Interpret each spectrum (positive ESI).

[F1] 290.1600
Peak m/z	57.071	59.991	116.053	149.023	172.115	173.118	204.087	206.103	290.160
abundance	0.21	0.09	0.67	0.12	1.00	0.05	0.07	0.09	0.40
annotation	C4H9+	CH2NS+	C5H10NS+ loss of C9H18OS	-	C9H18NS+ loss of C5H10OS	-	-	C9H20NS2+ loss of C5H8O	C14H28NOS2+ precursor
Likely formula C14H27NOS2 ([M+H]+, ion C14H28NOS2+). tR 31.8 min.

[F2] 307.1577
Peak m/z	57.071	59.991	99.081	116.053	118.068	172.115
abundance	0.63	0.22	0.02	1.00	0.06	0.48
Formula candidates: C15H23N4OS+ (score 0.78, explains 97%). If right, neutral C15H22N4OS, [M+H]+. Assuming C15H23N4OS+: fragment formulas: 172.115 C9H18NS+, 118.068 C5H12NS+, 116.053 C5H10NS+, 59.991 CH2NS+, 57.071 C4H9+. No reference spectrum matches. tR 31.8 min.

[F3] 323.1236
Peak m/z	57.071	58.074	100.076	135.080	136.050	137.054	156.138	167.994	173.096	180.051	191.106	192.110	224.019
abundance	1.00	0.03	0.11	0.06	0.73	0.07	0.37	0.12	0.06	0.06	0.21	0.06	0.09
Low-mass fragments fit 100.076 C5H10NO+, 57.071 C4H9+. No formula scored well. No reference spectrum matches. tR 31.8 min.

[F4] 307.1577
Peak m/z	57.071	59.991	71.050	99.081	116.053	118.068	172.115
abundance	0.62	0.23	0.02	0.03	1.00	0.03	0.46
Formula candidates: C15H23N4OS+ (score 0.78, explains 85%). If right, neutral C15H22N4OS, [M+H]+. Assuming C15H23N4OS+: fragments: 172.115 C9H18NS+, 116.053 C5H10NS+, 59.991 CH2NS+, 57.071 C4H9+. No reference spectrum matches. tR 31.8 min.

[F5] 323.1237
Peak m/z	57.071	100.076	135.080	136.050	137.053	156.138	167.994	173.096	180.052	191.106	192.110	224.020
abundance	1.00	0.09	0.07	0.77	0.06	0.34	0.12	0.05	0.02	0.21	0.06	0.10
Low-mass fragments fit 100.076 C5H10NO+, 57.071 C4H9+. No formula scored well. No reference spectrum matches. tR 31.8 min.

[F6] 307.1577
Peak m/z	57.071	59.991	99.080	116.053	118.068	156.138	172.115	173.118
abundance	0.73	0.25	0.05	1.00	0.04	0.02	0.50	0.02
Formula candidates: C15H23N4OS+ (score 0.74, explains 86%). If right, neutral C15H22N4OS, [M+H]+. Assuming C15H23N4OS+: assigned ions: 172.115 C9H18NS+, 118.068 C5H12NS+, 116.053 C5H10NS+, 99.080 C6H11O+, 59.991 CH2NS+, 57.071 C4H9+. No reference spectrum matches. tR 31.8 min.

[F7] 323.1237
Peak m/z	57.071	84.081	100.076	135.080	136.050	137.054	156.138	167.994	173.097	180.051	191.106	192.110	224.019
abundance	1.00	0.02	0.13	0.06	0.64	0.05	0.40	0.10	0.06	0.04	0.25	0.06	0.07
Low-mass fragments fit 100.076 C5H10NO+, 57.071 C4H9+. No formula scored well. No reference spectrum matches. tR 31.8 min.

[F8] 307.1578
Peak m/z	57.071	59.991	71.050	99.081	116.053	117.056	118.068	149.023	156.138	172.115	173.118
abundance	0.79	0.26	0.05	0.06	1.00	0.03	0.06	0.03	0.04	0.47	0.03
Formula candidates: C15H23N4OS+ (score 0.77, explains 87%). If right, neutral C15H22N4OS, [M+H]+. Assuming C15H23N4OS+: fragment formulas: 172.115 C9H18NS+, 118.068 C5H12NS+, 116.053 C5H10NS+, 99.081 C6H11O+, 71.050 C4H7O+, 59.991 CH2NS+, 57.071 C4H9+. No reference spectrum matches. tR 31.8 min.

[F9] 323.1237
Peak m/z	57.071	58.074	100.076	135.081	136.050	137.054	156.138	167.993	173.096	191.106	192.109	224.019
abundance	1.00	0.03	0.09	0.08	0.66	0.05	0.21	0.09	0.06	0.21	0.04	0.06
Low-mass fragments fit 135.081 C9H11O+, 100.076 C5H10NO+, 57.071 C4H9+. No formula scored well. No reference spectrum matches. tR 31.8 min.

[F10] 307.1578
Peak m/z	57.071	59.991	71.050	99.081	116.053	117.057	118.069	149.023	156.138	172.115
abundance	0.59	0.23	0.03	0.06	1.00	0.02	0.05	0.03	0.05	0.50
Formula candidates: C15H23N4OS+ (score 0.78, explains 85%). If right, neutral C15H22N4OS, [M+H]+. Assuming C15H23N4OS+: assigned ions: 172.115 C9H18NS+, 156.138 C9H18NO+, 118.069 C5H12NS+, 116.053 C5H10NS+, 99.081 C6H11O+, 59.991 CH2NS+, 57.071 C4H9+. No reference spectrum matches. tR 31.9 min.

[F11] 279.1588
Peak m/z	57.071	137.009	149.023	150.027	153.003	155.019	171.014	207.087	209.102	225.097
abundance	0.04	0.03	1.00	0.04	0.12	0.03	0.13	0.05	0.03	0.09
annotation	C4H9+	-	C8H5O3+ loss of C8H18O	-	-	-	-	-	-	-
Likely formula C16H22O4 ([M+H]+, ion C16H23O4+). Class: Benzene and substituted derivatives. tR 31.9 min.
Possible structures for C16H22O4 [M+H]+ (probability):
- Dibutyl phthalate, CCCCOC(=O)c1ccccc1C(=O)OCCCC (0.30)
- Diisobutyl phthalate, CC(C)COC(=O)c1ccccc1C(=O)OCC(C)C (0.11)
- other (0.59)

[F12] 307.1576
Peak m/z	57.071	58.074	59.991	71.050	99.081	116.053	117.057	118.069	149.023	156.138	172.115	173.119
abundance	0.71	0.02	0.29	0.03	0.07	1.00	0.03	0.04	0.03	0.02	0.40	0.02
Formula candidates: C15H23N4OS+ (score 0.77, explains 85%). If right, neutral C15H22N4OS, [M+H]+. Assuming C15H23N4OS+: peaks explained: 172.115 C9H18NS+, 116.053 C5H10NS+, 99.081 C6H11O+, 59.991 CH2NS+, 57.071 C4H9+. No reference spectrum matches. tR 31.9 min.

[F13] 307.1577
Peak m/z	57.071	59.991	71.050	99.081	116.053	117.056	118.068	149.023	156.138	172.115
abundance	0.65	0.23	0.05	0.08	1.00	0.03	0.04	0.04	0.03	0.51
Formula candidates: C15H23N4OS+ (score 0.77, explains 86%). If right, neutral C15H22N4OS, [M+H]+. Assuming C15H23N4OS+: peaks explained: 172.115 C9H18NS+, 116.053 C5H10NS+, 99.081 C6H11O+, 71.050 C4H7O+, 59.991 CH2NS+, 57.071 C4H9+. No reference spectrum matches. tR 31.9 min.

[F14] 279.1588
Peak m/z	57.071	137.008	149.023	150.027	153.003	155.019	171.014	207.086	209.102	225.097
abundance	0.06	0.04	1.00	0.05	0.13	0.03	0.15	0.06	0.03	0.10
annotation	C4H9+	-	C8H5O3+ loss of C8H18O	-	-	-	-	-	-	-
Likely formula C16H22O4 ([M+H]+, ion C16H23O4+). Class: Benzene and substituted derivatives. tR 31.9 min.
Possible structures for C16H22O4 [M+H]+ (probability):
- Dibutyl phthalate, CCCCOC(=O)c1ccccc1C(=O)OCCCC (0.30)
- Diisobutyl phthalate, CC(C)COC(=O)c1ccccc1C(=O)OCC(C)C (0.11)
- other (0.59)

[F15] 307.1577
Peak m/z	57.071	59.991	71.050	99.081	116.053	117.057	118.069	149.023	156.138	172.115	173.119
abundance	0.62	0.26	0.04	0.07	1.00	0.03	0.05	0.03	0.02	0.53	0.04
Formula candidates: C15H23N4OS+ (score 0.71, explains 89%). If right, neutral C15H22N4OS, [M+H]+. Assuming C15H23N4OS+: main product ions: 172.115 C9H18NS+, 118.069 C5H12NS+, 116.053 C5H10NS+, 99.081 C6H11O+, 59.991 CH2NS+, 57.071 C4H9+. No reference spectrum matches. tR 31.9 min.

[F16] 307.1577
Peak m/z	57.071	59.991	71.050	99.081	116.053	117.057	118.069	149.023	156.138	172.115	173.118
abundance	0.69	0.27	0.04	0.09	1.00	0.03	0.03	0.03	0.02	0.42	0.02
Formula candidates: C15H23N4OS+ (score 0.79, explains 87%). If right, neutral C15H22N4OS, [M+H]+. Assuming C15H23N4OS+: peaks explained: 172.115 C9H18NS+, 116.053 C5H10NS+, 99.081 C6H11O+, 71.050 C4H7O+, 59.991 CH2NS+, 57.071 C4H9+. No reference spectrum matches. tR 31.9 min.

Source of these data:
Source given for the study: environmental samples
Run details: method: carboxylic derivatization
Study: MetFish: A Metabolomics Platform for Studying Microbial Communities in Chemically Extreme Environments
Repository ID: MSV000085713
